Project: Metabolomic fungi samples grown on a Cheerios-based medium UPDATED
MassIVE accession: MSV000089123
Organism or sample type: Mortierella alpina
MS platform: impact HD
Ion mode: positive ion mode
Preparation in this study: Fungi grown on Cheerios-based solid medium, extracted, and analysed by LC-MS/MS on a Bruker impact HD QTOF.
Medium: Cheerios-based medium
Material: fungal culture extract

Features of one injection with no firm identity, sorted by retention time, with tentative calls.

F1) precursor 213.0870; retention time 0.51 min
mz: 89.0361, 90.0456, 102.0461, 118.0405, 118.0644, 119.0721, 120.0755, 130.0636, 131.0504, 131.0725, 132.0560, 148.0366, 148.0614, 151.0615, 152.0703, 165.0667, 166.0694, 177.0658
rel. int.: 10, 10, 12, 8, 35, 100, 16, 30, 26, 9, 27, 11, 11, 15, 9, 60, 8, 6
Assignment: Likely NC(CO)C(O)c1ccc([N+](=O)[O-])cc1 (C9H12N2O4, [M+H]+).

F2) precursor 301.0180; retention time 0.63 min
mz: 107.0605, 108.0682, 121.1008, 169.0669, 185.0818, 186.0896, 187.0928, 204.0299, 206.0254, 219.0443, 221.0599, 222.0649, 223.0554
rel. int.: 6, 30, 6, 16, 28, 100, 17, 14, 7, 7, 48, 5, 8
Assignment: Mass differences fit SO3 to 221.0599. Formula: undetermined. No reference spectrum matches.

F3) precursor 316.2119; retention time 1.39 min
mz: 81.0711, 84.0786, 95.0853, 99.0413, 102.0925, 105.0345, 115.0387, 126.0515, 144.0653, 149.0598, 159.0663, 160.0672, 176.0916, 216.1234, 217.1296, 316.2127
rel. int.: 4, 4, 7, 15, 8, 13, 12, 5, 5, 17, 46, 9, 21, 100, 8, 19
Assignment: Ion C16H30NO5+, likely [M+H]+ of C16H29NO5; structure open.

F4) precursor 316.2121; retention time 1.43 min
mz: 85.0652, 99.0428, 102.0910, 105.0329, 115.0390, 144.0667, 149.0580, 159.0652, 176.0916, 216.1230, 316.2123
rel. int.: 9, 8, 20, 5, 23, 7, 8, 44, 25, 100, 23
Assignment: Tentatively COC(=O)CCC(=O)OCCN1C(C)(C)CC(O)CC1(C)C (C16H29NO5, [M+H]+).
Chance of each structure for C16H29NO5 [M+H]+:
COC(=O)CCC(=O)OCCN1C(C)(C)CC(O)CC1(C)C (51%)
C=C(CC(=O)OC)OOCCN1C(C)(C)CC(O)CC1(C)C (6%)
COC(=O)CCC(=O)OCCN1C(C)(C)CCC(O)C1(C)C (3%)
other (40%)
Peak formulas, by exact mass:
m/z 85.0652 C5H9O+
m/z 99.0428 C5H7O2+
m/z 102.0910 C5H12NO+
m/z 105.0329 C7H5O+
m/z 115.0390 C5H7O3+
m/z 159.0652 C7H11O4+ loss of C9H19NO
m/z 176.0916 C7H14NO4+ loss of C9H16O
m/z 216.1230 C10H18NO4+ loss of C6H12O
m/z 316.2123 C16H30NO5+ precursor

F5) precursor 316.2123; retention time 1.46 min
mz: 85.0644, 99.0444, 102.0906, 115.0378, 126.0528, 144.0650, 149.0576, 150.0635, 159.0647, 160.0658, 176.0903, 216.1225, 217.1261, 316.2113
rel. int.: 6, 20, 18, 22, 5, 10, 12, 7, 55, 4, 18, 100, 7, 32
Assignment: Tentatively COC(=O)CCC(=O)OCCN1C(C)(C)CC(O)CC1(C)C (C16H29NO5, [M+H]+).
Chance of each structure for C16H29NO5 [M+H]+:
COC(=O)CCC(=O)OCCN1C(C)(C)CC(O)CC1(C)C (50%)
C=C(CC(=O)OC)OOCCN1C(C)(C)CC(O)CC1(C)C (6%)
COC(=O)CCC(=O)OCCN1C(C)(C)CCC(O)C1(C)C (3%)
other (41%)
Peak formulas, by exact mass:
m/z 85.0644 C5H9O+
m/z 99.0444 C5H7O2+
m/z 102.0906 C5H12NO+
m/z 115.0378 C5H7O3+
m/z 144.0650 C6H10NO3+ loss of C10H20O2
m/z 159.0647 C7H11O4+ loss of C9H19NO
m/z 176.0903 C7H14NO4+ loss of C9H16O
m/z 216.1225 C10H18NO4+ loss of C6H12O
m/z 316.2113 C16H30NO5+ precursor

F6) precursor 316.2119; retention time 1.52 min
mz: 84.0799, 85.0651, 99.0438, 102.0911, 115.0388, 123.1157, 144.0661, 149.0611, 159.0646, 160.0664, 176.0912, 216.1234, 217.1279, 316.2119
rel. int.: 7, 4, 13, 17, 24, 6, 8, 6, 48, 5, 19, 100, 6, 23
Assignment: Ion formula C16H30NO5+; adduct and structure open.
Peak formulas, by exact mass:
m/z 84.0799 C5H10N+
m/z 85.0651 C5H9O+
m/z 99.0438 C5H7O2+
m/z 102.0911 C5H12NO+
m/z 115.0388 C5H7O3+
m/z 123.1157 C9H15+ loss of C7H15NO5
m/z 159.0646 C7H11O4+ loss of C9H19NO
m/z 176.0912 C7H14NO4+ loss of C9H16O
m/z 316.2119 C16H30NO5+ precursor

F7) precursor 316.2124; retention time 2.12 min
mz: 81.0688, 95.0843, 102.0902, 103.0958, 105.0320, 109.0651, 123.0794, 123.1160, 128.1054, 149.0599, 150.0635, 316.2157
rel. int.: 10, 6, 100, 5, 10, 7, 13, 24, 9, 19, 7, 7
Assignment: Ion C16H30NO5+, likely [M+H]+ of C16H29NO5; structure open. Class: Fatty Acyls.
Chance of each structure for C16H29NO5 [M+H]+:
COC(=O)CCC(=O)OCCN1C(C)(C)CC(O)CC1(C)C (21%)
COC(=O)CCC(=O)OC1CC(C)(C)N(CCO)C(C)(C)C1 (in silico) (6%)
other (73%)
Peak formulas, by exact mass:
m/z 81.0688 C6H9+
m/z 95.0843 C7H11+
m/z 102.0902 C5H12NO+
m/z 109.0651 C7H9O+
m/z 123.0794 C8H11O+ loss of C8H19NO4
m/z 123.1160 C9H15+ loss of C7H15NO5
m/z 149.0599 C9H9O2+ loss of C7H21NO3

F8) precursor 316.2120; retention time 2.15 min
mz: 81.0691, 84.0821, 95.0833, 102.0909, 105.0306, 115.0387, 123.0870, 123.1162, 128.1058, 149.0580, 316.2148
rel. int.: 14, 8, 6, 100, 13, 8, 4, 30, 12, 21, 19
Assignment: Ion C16H30NO5+, likely [M+H]+ of C16H29NO5; structure open. Class: Fatty Acyls.
Chance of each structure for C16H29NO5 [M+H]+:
COC(=O)CCC(=O)OCCN1C(C)(C)CC(O)CC1(C)C (21%)
COC(=O)CCC(=O)OC1CC(C)(C)N(CCO)C(C)(C)C1 (in silico) (6%)
other (73%)
Peak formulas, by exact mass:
m/z 81.0691 C6H9+
m/z 102.0909 C5H12NO+
m/z 115.0387 C5H7O3+
m/z 123.1162 C9H15+ loss of C7H15NO5
m/z 128.1058 C7H14NO+ loss of C9H16O4

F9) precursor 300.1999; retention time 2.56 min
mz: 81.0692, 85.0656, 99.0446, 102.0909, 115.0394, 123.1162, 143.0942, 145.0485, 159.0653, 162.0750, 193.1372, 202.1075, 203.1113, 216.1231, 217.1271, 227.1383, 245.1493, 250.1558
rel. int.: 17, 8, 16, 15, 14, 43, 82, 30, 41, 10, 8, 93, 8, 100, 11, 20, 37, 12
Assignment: By mass alone: 123.1162 C9H15+, 102.0909 C5H12NO+, 81.0692 C6H9+. Formula: undetermined. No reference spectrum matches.

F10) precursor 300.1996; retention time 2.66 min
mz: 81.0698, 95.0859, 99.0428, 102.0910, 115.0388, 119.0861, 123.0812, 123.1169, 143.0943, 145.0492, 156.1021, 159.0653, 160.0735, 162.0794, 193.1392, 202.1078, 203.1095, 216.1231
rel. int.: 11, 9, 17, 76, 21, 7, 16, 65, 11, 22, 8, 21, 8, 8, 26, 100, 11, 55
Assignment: Likely magnesium adduct ion: MgC12H31NO4Na+.

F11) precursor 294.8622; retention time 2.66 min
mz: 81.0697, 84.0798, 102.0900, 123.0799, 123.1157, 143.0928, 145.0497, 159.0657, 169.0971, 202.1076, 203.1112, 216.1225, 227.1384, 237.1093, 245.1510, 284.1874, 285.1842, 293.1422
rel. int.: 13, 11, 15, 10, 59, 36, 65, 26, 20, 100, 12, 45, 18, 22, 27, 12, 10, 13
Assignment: By mass alone: 84.0798 C5H10N+, 81.0697 C6H9+. Formula: undetermined. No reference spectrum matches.

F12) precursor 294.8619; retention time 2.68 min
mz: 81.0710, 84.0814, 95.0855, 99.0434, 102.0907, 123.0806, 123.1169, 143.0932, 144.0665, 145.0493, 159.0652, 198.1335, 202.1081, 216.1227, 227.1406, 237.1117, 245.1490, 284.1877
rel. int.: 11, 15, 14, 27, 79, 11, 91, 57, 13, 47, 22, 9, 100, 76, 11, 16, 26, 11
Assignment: Formula: undetermined. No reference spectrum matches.

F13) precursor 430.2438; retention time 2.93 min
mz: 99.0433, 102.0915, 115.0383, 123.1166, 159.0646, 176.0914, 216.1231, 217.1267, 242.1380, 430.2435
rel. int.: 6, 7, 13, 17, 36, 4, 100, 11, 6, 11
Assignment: Likely COC(=O)CCC(=O)OCCN1C(C)(C)CC(OC(=O)CCC(=O)OC)CC1(C)C (C21H35NO8, [M+H]+). Class: Carboxylic acids and derivatives.
Chance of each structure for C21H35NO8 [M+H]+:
COC(=O)CCC(=O)OCCN1C(C)(C)CC(OC(=O)CCC(=O)OC)CC1(C)C (78%)
other (22%)
Peak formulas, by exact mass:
m/z 99.0433 C5H7O2+
m/z 102.0915 C5H12NO+
m/z 115.0383 C5H7O3+ from *C(=O)CCC(=O)OC
m/z 123.1166 C9H15+
m/z 159.0646 C7H11O4+ from *CCOC(=O)CCC(=O)OC
m/z 176.0914 C7H14NO4+
m/z 216.1231 C10H18NO4+
m/z 242.1380 C12H20NO4+ loss of C9H16O4
m/z 430.2435 C21H36NO8+ precursor

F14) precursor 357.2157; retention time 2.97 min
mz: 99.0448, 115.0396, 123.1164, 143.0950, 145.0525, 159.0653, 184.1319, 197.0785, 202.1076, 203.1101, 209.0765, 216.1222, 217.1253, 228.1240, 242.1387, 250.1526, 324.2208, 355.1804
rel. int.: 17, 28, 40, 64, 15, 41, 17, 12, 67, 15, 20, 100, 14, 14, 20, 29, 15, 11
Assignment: Likely magnesium adduct ion: MgC17H34N2O2Cl+.

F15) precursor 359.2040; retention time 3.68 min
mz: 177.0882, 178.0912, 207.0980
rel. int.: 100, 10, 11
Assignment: Ion formula C14H27N6O5+; adduct and structure open.
Chance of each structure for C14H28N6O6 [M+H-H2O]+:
COCN(CO)c1nc(N(COC)COC)nc(N(COC)COC)n1 (30%)
other (70%)
Peak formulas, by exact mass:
m/z 177.0882 C7H9N6+ loss of C7H18O5

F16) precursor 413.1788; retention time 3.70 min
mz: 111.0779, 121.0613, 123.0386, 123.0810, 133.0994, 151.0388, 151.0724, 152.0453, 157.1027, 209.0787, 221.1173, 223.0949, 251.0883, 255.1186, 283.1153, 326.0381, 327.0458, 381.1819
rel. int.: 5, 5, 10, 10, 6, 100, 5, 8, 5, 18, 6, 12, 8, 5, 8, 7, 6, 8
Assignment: Tentative composition C20H29O9+. This scan alone may not settle the call.
Peak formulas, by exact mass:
m/z 123.0810 C8H11O+
m/z 151.0388 C8H7O3+
m/z 221.1173 C13H17O3+ loss of C7H12O6
m/z 223.0949 C12H15O4+ loss of C8H14O5

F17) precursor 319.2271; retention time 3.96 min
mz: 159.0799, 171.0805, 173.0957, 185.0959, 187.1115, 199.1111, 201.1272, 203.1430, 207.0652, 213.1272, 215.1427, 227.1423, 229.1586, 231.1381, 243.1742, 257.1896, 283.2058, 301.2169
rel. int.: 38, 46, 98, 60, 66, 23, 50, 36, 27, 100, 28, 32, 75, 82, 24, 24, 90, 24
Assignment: Ion C20H31O3+, likely [M+H]+ of C20H30O3; structure open.
Chance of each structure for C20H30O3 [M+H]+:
CC(C)=CCCC(CO)C1CCC(CO)c2c(O)cc(C)cc21 (16%)
CC(C)=CCCC(C)C1CCC(CO)c2c(O)cc(CO)cc21 (6%)
CC(C)=CCCC(C)C1CC(O)C(CO)c2c(O)cc(C)cc21 (5%)
CC(C)=CCCC(C)C1c2cc(C)cc(O)c2C(CO)CC1O (3%)
other (70%)
Peak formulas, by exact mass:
m/z 159.0799 C11H11O+ loss of C9H20O2
m/z 171.0805 C12H11O+ loss of C8H20O2
m/z 173.0957 C12H13O+ loss of C8H18O2
m/z 187.1115 C13H15O+ loss of C7H16O2
m/z 201.1272 C14H17O+ loss of C6H14O2
m/z 203.1430 C14H19O+ loss of C6H12O2
m/z 215.1427 C15H19O+ loss of C5H12O2
m/z 229.1586 C16H21O+ loss of C4H10O2
m/z 231.1381 C15H19O2+ loss of C5H12O
m/z 243.1742 C17H23O+ loss of C3H8O2
m/z 257.1896 C18H25O+ loss of C2H6O2
m/z 283.2058 C20H27O+ loss of 2 H2O

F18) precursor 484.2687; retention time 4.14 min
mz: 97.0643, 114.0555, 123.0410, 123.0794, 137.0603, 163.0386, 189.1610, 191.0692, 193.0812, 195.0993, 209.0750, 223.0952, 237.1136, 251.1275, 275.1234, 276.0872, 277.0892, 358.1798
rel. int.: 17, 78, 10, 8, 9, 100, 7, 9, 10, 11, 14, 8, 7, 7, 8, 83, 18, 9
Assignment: Ion C28H38NO6+, likely [M+H]+ of C28H37NO6; structure open.
Peak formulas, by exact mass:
m/z 97.0643 C6H9O+
m/z 114.0555 C5H8NO2+
m/z 123.0794 C8H11O+
m/z 163.0386 C9H7O3+
m/z 191.0692 C11H11O3+
m/z 223.0952 C12H15O4+
m/z 251.1275 C14H19O4+

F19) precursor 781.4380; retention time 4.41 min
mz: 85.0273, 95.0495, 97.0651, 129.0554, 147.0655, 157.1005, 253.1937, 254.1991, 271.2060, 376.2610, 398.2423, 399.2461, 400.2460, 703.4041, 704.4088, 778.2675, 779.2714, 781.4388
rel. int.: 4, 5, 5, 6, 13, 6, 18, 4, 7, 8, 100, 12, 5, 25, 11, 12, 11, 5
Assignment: Ion C41H65O14+, likely [M+H]+ of C41H64O14; structure open.
Peak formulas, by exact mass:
m/z 85.0273 C4H5O2+
m/z 95.0495 C6H7O+
m/z 97.0651 C6H9O+
m/z 147.0655 C6H11O4+
m/z 157.1005 C12H13+
m/z 253.1937 C19H25+
m/z 271.2060 C19H27O+
m/z 398.2423 C25H34O4+•
m/z 703.4041 C39H59O11+ loss of C2H6O3
m/z 781.4388 C41H65O14+ precursor

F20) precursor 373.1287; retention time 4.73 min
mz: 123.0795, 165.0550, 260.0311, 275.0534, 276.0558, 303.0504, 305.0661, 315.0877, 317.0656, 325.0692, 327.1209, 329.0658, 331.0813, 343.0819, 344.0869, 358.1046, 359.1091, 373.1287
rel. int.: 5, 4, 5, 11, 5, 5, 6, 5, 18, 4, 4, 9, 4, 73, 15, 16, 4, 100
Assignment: Ion C20H21O7+, likely [M+H]+ of C20H20O7; structure open.

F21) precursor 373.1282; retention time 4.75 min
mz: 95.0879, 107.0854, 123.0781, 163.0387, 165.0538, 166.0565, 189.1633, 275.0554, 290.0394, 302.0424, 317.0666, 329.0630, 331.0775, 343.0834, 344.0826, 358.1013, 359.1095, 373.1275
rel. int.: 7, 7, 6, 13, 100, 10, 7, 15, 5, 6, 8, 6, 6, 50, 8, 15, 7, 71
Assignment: Ion C20H21O7+, likely [M+H]+ of C20H20O7; structure open.
Peak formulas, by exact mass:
m/z 107.0854 C8H11+
m/z 163.0387 C9H7O3+
m/z 165.0538 C9H9O3+
m/z 275.0554 C14H11O6+ loss of C6H10O
m/z 373.1275 C20H21O7+ precursor

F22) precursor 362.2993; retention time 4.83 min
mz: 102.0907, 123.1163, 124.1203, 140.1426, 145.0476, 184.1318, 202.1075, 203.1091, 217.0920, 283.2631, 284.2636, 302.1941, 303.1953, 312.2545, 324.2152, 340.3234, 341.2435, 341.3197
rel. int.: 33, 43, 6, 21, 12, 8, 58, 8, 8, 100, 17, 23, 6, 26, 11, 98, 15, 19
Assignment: By mass alone: 140.1426 C9H18N+, 123.1163 C9H15+. Formula: undetermined. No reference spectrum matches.

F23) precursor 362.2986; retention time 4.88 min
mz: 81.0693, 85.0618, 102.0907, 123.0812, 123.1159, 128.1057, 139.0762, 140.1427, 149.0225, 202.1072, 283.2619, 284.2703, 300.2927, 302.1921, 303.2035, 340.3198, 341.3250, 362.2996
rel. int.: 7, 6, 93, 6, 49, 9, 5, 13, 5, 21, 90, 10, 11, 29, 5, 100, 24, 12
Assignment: By mass alone: 140.1427 C9H18N+, 123.1159 C9H15+, 81.0693 C6H9+. Formula: undetermined. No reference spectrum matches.

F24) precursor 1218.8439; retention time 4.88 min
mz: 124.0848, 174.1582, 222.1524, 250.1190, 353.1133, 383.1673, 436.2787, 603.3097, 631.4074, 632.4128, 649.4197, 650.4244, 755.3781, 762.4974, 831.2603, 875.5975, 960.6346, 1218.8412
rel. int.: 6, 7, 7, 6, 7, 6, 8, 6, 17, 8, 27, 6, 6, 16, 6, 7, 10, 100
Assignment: Ion formula C62H112N11O13+; adduct and structure open.

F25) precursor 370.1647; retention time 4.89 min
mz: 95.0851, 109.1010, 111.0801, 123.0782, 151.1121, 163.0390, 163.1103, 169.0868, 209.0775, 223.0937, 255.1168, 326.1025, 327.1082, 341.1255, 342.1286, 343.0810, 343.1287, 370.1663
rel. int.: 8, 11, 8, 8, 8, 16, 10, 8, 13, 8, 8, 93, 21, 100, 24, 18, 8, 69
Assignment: Formula candidates: C21H24NO5+ 0.80. If right, neutral C21H23NO5, [M+H]+. Assuming C21H24NO5+: main product ions: 326.1025 C18H16NO5+, 255.1168 C20H15+, 163.1103 C11H15O+, 163.0390 C9H7O3+, 151.1121 C10H15O+, 111.0801 C7H11O+, 109.1010 C8H13+, 95.0851 C7H11+. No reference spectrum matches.
